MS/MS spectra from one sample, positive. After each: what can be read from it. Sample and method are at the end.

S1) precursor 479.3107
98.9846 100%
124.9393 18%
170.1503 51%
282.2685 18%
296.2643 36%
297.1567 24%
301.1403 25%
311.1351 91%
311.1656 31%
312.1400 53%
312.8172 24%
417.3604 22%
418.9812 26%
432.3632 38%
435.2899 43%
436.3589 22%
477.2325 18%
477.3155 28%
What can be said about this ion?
Tentative composition C24H48O7P+. This scan alone may not settle the call. Eluted at 9.9 min.

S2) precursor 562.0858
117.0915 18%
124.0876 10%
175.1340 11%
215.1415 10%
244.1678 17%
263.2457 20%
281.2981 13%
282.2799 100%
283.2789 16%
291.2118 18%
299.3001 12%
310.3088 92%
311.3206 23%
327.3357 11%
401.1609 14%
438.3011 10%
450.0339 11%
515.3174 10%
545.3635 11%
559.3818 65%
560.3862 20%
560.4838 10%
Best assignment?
By mass alone: 117.0915 C6H13O2+. No confident formula. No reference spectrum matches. Eluted at 8.9 min.

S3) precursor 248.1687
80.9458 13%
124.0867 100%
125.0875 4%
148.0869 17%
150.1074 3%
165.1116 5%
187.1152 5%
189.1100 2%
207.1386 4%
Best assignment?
Tentative composition C12H19N6+. The selected precursor is its M+1 isotope peak. Eluted at 10.0 min.

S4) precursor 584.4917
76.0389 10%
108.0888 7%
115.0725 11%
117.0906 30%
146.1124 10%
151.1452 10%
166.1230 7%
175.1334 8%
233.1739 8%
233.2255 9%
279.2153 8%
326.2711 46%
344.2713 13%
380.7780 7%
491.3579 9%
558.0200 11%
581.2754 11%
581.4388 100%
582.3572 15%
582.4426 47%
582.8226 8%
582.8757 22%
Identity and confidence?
Tentative composition C34H66NO6+. This scan alone may not settle the call. Some main peaks are unassigned, so the spectrum may be mixed. Eluted at 9.2 min.

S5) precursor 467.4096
81.0674 14%
83.0852 9% <C6H11+>
85.0645 100% <C5H9O+>
95.0856 18% <C7H11+>
97.1026 14%
98.9828 9%
103.0763 34%
111.1170 11% <C8H15+>
123.1196 11%
125.1317 17% <C9H17+>
137.1326 21% <C10H17+>
139.1505 9%
153.1658 8%
195.2075 11%
319.3365 27% <C23H43+ (C6H12O4 lost)>
320.3344 15%
337.3492 27%
347.3283 12% <C24H43O+ (C5H12O3 lost)>
365.3380 13% <C24H45O2+ (C5H10O2 lost)>
421.4168 20%
449.3870 11%
467.4062 48% <precursor>
Best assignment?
Tentative composition C29H55O4+. Eluted at 8.5 min.

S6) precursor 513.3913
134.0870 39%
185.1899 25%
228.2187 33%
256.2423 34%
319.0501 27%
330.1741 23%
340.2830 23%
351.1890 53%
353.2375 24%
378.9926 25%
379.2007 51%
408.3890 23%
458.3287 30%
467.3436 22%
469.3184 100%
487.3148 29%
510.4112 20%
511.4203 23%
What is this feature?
Tentative composition C33H53O4+. This scan alone may not settle the call. Some main peaks are unassigned, so the spectrum may be mixed. Eluted at 10.2 min.

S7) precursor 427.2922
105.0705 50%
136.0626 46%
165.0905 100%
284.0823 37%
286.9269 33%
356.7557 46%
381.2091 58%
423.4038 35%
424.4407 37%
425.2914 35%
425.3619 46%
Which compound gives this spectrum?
Tentative composition C26H39N2O3+. This scan alone may not settle the call. Eluted at 10.0 min.

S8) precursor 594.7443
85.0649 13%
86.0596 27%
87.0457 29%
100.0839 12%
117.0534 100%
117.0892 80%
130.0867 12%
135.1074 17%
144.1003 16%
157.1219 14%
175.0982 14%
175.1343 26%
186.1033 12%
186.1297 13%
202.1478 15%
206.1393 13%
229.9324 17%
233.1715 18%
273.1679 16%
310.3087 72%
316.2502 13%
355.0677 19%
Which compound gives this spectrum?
By mass alone: 130.0867 C6H12NO2+, 117.0534 C5H9O3+, 86.0596 C4H8NO+, 85.0649 C5H9O+. No confident formula. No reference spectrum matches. Eluted at 8.8 min.

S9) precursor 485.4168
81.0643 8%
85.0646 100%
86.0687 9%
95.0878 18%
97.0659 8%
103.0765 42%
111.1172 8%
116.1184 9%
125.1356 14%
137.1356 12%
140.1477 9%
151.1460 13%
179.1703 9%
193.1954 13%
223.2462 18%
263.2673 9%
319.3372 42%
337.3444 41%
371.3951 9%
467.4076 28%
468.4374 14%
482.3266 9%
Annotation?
By mass alone: 116.1184 C5H14N3+, 111.1172 C8H15+. No confident formula. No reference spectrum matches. Eluted at 8.5 min.

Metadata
Species: Homo sapiens
MS platform: maXis
Study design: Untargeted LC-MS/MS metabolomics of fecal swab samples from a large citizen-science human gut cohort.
Material: feces
Extract: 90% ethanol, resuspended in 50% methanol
Clinical group: unhealthy (not otherwise specified)
Study: AmericanGut3K dataset
